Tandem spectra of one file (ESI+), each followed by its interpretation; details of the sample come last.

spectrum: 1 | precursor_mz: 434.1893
112.0387 / 7 <C5H6NO2+>
112.1111 / 4 <C7H14N+>
123.0793 / 4
127.0864 / 22 <C6H11N2O+>
129.1380 / 5 <C7H17N2+>
145.0462 / 4
151.0855 / 6 <C8H11N2O+>
153.0990 / 6
159.0564 / 7
168.1160 / 6
169.0975 / 53 <C8H13N2O2+>
170.0997 / 9
183.1128 / 7 <C9H15N2O2+>
198.1619 / 6
201.0685 / 27
202.0726 / 7
235.0559 / 6
240.1738 / 7
246.1265 / 5 <C10H20N3O2S+ (C7H12N2O2S lost)>
257.1984 / 7 <C12H25N4O2+ (C5H7NO2S2 lost)>
272.1424 / 11 <C12H22N3O2S+ (C5H10N2O2S lost)>
274.1604 / 4
289.1691 / 6 <C12H25N4O2S+ (C5H7NO2S lost)>
291.1821 / 4
306.1294 / 12 <C12H24N3O2S2+ (C5H8N2O2 lost)>
323.1556 / 22
324.1548 / 7 <C16H26N3S2+ (CH6N2O4 lost)>
347.1573 / 5 <C14H27N4O2S2+ (C3H5NO2 lost)>
374.1645 / 7 <C15H28N5O2S2+ (C2H4O2 lost)>
375.1478 / 4 <C15H27N4O3S2+ (C2H5NO lost)>
375.1758 / 5
392.1806 / 16 <C15H30N5O3S2+ (C2H2O lost)>
393.1782 / 5
416.1768 / 15 <C17H30N5O3S2+ (H2O lost)>
417.1671 / 6
434.1895 / 100 <precursor>
$$$$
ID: Likely formula C17H31N5O4S2 ([M+H]+, ion C17H32N5O4S2+). Likely class: Carboxylic acids and derivatives. Observed at 30 s.

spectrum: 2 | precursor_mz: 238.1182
70.0630 / 23
91.0543 / 10 <C7H7+ (C4H9N3O3 lost)>
93.0721 / 8
98.0597 / 48 <C5H8NO+ (C6H8N2O2 lost)>
110.0596 / 10 <C6H8NO+ (C5H8N2O2 lost)>
112.0399 / 6 <C5H6NO2+ (C6H10N2O lost)>
113.0699 / 6 <C5H9N2O+ (C6H7NO2 lost)>
119.0832 / 5
121.0867 / 5 <C5H13O3+ (C6H3N3 lost)>
122.0959 / 12 <C8H12N+ (C3H4N2O3 lost)>
123.0542 / 8 <C6H7N2O+ (C5H9NO2 lost)>
123.0794 / 29
124.0490 / 6 <C5H6N3O+ (C6H10O2 lost)>
125.0712 / 47 <C6H9N2O+ (C5H7NO2 lost)>
135.0902 / 5 <C8H11N2+ (C3H5NO3 lost)>
136.0724 / 10 <C3H10N3O3+ (C8H6 lost)>
137.0702 / 11 <C7H9N2O+ (C4H7NO2 lost)>
137.0955 / 7 <C9H13O+ (C2H3N3O2 lost)>
146.0593 / 8 <C9H8NO+ (C2H8N2O2 lost)>
149.0576 / 7
152.0579 / 7
154.0733 / 15
164.0722 / 10
165.1018 / 5 <C9H13N2O+ (C2H3NO2 lost)>
165.1379 / 7
166.0934 / 8
167.1178 / 51 <C9H15N2O+ (C2HNO2 lost)>
168.1212 / 6
175.0604 / 5
179.0553 / 35
194.1286 / 6 <C10H16N3O+ (CO2 lost)>
195.0781 / 5
195.1124 / 100 <C10H15N2O2+ (HNCO lost)>
196.1127 / 8
$$$$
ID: Best ion formula, uncertain: C11H16N3O3+. Observed at 30 s.

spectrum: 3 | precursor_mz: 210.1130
79.0558 / 6
91.0537 / 19 <C7H7+ benzyl/tropylium>
103.0539 / 22 <C8H7+ (C3H9NO3 lost)>
104.0600 / 5
105.0711 / 20 <C8H9+ (C3H7NO3 lost)>
107.0487 / 4 <C7H7O+ (C4H9NO2 lost)>
117.0679 / 13 <C9H9+ (C2H7NO3 lost)>
118.0647 / 16 <C8H8N+ (C3H8O3 lost)>
119.0718 / 19
120.0810 / 23 <C8H10N+ phenylalanine immonium>
126.0210 / 4
128.0616 / 11
129.0685 / 19 <C10H9+ (CH7NO3 lost)>
130.0661 / 7 <C9H8N+ (C2H8O3 lost)>
131.0731 / 16
139.0732 / 4 <C8H11O2+ (C3H5NO lost)>
140.9796 / 5
146.0584 / 7 <C9H8NO+ (C2H8O2 lost)>
146.0965 / 22 <C10H12N+ (CH2O2 + H2O lost)>
149.0585 / 8 <C9H9O2+ (C2H7NO lost)>
164.1070 / 100 <C10H14NO+ (CH2O2 lost)>
165.1087 / 10
166.0875 / 5
176.9800 / 6
195.1104 / 7
$$$$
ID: [M+H]+ of C11H15NO3, probably 2-(2-hydroxyethylamino)-3-phenylpropanoic acid, O=C(O)C(Cc1ccccc1)NCCO. Observed at 37 s.
Candidates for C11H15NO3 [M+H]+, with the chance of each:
  2-(2-hydroxyethylamino)-3-phenylpropanoic acid, O=C(O)C(Cc1ccccc1)NCCO: 82%
  not listed: 18%

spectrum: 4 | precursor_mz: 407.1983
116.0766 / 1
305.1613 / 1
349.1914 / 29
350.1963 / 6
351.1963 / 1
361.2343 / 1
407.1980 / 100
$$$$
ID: Formula candidates: C24H27N2O4+, score 0.11. Observed at 207 s.

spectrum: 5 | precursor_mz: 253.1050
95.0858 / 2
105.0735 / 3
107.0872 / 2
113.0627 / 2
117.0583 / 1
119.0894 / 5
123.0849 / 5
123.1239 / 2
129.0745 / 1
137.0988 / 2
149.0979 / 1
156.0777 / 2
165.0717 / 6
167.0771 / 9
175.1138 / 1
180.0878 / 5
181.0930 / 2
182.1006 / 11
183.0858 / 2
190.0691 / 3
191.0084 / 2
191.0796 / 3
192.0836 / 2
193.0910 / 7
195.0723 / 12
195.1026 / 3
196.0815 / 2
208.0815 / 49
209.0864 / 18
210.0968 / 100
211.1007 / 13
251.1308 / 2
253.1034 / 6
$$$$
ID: Mass differences fit HNCO to 210.0968, CH3NO to 208.0815. Observed at 213 s.

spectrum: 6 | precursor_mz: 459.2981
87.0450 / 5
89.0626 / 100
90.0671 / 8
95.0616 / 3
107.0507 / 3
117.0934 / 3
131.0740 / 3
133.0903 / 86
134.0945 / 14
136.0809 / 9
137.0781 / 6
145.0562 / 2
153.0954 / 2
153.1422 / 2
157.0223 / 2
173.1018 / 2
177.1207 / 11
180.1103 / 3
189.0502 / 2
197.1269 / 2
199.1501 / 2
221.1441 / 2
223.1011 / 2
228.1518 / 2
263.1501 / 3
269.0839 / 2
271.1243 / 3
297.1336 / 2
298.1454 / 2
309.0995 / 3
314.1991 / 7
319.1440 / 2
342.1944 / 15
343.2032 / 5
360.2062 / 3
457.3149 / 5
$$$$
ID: Best ion formula, uncertain: C25H39N4O4+. This ion alone may not settle the call. Much of the strong signal is not assigned to this ion. Observed at 222 s.

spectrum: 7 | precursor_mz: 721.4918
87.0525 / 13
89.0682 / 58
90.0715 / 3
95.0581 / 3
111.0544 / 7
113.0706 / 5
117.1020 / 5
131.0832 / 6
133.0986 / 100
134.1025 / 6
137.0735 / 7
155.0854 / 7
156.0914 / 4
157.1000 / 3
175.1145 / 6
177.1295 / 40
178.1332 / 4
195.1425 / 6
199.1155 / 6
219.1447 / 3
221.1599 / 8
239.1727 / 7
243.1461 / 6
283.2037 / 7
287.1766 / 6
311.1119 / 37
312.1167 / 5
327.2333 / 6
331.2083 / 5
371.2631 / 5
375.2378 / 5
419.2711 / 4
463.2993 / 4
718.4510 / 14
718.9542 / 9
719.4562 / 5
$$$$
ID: By mass alone: 155.0854 C12H11+, 117.1020 C5H13N2O+. Observed at 263 s.

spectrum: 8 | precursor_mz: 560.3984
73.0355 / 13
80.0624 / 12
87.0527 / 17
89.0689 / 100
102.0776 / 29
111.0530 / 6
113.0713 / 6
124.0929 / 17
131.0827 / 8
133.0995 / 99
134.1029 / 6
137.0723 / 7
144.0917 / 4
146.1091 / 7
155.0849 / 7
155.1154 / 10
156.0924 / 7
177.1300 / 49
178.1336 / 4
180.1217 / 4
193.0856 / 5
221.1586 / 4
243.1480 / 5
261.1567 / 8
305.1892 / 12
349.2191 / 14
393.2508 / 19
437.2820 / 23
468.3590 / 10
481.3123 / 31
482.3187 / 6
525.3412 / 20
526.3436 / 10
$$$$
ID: By mass alone: 113.0713 C5H9N2O+, 89.0689 C3H9N2O+. Observed at 266 s.

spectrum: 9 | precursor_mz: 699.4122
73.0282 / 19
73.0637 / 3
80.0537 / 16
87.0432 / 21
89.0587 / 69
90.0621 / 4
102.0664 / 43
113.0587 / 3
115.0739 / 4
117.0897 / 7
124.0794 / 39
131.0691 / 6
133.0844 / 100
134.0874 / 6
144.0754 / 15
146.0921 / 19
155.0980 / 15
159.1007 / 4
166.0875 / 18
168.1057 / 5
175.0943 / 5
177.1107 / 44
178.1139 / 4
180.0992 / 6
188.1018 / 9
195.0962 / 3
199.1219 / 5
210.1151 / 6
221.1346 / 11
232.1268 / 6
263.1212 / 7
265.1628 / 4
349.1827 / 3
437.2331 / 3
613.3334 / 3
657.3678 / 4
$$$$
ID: By mass alone: 89.0587 C4H9O2+, 87.0432 C4H7O2+, 73.0282 C3H5O2+. Observed at 330 s.

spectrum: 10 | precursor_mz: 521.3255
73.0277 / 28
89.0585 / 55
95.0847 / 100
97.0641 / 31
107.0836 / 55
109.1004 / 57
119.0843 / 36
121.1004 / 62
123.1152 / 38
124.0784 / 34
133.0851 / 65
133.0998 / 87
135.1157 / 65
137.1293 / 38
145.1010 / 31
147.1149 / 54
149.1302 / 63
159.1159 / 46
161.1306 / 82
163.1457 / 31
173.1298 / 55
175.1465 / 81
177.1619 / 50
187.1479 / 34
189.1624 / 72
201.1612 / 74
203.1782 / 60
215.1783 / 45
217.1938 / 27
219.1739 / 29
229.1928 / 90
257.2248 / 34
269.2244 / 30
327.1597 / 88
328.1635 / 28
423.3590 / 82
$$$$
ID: By mass alone: 145.1010 C11H13+, 89.0585 C4H9O2+, 73.0277 C3H5O2+. Observed at 337 s.

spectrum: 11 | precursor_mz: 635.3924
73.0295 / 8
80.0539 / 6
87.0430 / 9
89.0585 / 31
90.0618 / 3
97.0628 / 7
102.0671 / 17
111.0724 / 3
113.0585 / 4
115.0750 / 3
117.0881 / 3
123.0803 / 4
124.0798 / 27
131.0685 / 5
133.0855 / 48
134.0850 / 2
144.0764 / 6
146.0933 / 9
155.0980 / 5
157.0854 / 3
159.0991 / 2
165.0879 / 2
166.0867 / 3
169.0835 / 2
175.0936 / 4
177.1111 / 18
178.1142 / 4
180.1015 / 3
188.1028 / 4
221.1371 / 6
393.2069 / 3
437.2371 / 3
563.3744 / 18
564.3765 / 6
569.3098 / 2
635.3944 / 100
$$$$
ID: By mass alone: 89.0585 C4H9O2+, 87.0430 C4H7O2+, 73.0295 C3H5O2+. Observed at 341 s.

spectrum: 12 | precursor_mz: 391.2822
105.0702 / 10 <C8H9+>
107.0839 / 11 <C8H11+>
119.0852 / 16 <C9H11+>
121.0999 / 14 <C9H13+>
123.0796 / 20
135.1146 / 14 <C10H15+>
143.0836 / 12 <C11H11+>
145.1008 / 64 <C11H13+>
146.1025 / 10
147.1162 / 65 <C11H15+>
149.1326 / 27 <C11H17+>
157.1001 / 16 <C12H13+>
159.1158 / 11 <C12H15+>
161.1322 / 24 <C12H17+>
185.1321 / 16 <C14H17+>
187.1460 / 19 <C14H19+>
197.1319 / 21 <C15H17+ (C9H22O4 lost)>
199.1458 / 32 <C15H19+ (C9H20O4 lost)>
201.1623 / 18 <C15H21+ (C9H18O4 lost)>
209.1320 / 11 <C16H17+ (C8H22O4 lost)>
211.1488 / 14 <C16H19+ (C8H20O4 lost)>
213.1637 / 19 <C16H21+ (C8H18O4 lost)>
214.1659 / 12
215.1789 / 12 <C16H23+ (C8H16O4 lost)>
227.1795 / 12 <C17H23+ (C7H16O4 lost)>
229.1569 / 15 <C16H21O+ (C8H18O3 lost)>
259.1683 / 11 <C17H23O2+ (C7H16O2 lost)>
307.2395 / 22 <C23H31+ (CH8O4 lost)>
309.2553 / 75 <C23H33+ (CH6O4 lost)>
325.2515 / 100 <C23H33O+ (CH6O3 lost)>
326.2577 / 16
335.2368 / 21
337.2457 / 12
353.2461 / 21
355.2625 / 39 <C24H35O2+ (2 H2O lost)>
371.2585 / 15
$$$$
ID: Tentatively 12-Ketolithocholic acid, CC(CCC(=O)O)C1CCC2C3CCC4CC(O)CCC4(C)C3CC(=O)C12C (C24H38O4, [M+H]+). Observed at 344 s.
Candidates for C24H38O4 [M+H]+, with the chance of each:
  12-Ketolithocholic acid, CC(CCC(=O)O)C1CCC2C3CCC4CC(O)CCC4(C)C3CC(=O)C12C: 51%
  7beta-Hydroxy-12-oxo-5beta-cholan-24-oic Acid, CC(CCC(=O)O)C1CCC2C3C(O)CC4CCCCC4(C)C3CC(=O)C12C: 4%
  not listed: 45%

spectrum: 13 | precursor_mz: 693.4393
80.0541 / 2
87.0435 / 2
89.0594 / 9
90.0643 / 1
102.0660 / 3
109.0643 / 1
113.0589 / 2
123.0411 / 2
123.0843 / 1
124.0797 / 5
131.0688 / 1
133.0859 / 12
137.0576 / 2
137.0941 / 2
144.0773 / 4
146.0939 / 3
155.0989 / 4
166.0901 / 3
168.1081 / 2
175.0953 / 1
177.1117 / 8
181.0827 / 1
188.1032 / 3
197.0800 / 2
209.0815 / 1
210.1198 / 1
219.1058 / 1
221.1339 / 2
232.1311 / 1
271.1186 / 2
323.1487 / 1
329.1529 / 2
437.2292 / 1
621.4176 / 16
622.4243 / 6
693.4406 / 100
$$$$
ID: By mass alone: 89.0594 C4H9O2+, 87.0435 C4H7O2+. Observed at 352 s.

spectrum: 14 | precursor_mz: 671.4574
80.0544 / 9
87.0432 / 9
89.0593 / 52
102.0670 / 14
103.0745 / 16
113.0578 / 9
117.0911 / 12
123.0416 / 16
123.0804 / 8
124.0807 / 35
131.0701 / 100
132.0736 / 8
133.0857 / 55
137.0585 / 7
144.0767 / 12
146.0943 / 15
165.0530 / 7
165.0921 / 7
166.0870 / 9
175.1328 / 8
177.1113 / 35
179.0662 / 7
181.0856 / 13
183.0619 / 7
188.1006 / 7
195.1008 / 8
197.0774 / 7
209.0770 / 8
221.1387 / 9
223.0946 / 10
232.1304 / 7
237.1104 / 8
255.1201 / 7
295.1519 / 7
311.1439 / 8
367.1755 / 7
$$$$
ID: By mass alone: 89.0593 C4H9O2+, 87.0432 C4H7O2+. Observed at 354 s.

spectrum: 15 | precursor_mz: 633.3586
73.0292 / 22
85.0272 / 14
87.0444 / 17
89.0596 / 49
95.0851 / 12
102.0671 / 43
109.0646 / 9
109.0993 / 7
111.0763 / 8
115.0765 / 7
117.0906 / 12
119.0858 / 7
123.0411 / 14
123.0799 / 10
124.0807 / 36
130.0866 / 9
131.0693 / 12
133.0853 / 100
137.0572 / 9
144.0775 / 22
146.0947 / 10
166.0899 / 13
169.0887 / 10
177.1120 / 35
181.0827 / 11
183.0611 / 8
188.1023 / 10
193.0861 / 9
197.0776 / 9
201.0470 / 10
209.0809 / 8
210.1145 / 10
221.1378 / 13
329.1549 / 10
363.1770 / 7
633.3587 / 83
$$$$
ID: By mass alone: 115.0765 C6H11O2+, 89.0596 C4H9O2+, 87.0444 C4H7O2+, 73.0292 C3H5O2+. Observed at 356 s.

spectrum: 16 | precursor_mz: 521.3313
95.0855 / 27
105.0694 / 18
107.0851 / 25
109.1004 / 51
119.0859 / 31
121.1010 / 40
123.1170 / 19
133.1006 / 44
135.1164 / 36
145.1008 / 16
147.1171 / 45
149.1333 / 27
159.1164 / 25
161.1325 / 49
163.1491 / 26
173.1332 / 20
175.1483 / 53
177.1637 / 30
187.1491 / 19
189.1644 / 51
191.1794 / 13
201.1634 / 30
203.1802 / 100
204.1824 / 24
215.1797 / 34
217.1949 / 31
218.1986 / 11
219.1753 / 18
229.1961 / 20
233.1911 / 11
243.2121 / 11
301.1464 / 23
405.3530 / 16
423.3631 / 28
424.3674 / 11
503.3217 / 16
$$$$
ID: Mass differences fit H2O to 503.3217. Formula candidates: C26H49O10+, score 0.58; C33H45O5+, score 0.26; C30H49O5S+, score 0.10. Top candidate: [M+H]+ of C26H48O10. Assuming C26H49O10+: peaks explained: 503.3217 C26H47O9+, 405.3530 C23H49O5+, 301.1464 C11H25O9+, 243.2121 C18H27+, 233.1911 C16H25O+, 229.1961 C17H25+, 219.1753 C15H23O+, 217.1949 C16H25+, 215.1797 C16H23+, 203.1802 C15H23+, 201.1634 C15H21+, 191.1794 C14H23+, 189.1644 C14H21+, 187.1491 C14H19+, 177.1637 C13H21+, 175.1483 C13H19+, 173.1332 C13H17+, 163.1491 C12H19+, 161.1325 C12H17+, 159.1164 C12H15+, 149.1333 C11H17+, 147.1171 C11H15+, 145.1008 C11H13+, 135.1164 C10H15+, 133.1006 C10H13+, 123.1170 C9H15+, 121.1010 C9H13+, 119.0859 C9H11+, 109.1004 C8H13+, 107.0851 C8H11+, 105.0694 C8H9+, 95.0855 C7H11+. Observed at 357 s.

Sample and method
Sample origin: Homo sapiens
Acquired on: maXis
Extract: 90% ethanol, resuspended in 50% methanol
Material: feces (swab extract)
Method: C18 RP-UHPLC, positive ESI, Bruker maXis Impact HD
Data set: feeding study
Tags: human, fecal, swab wash test
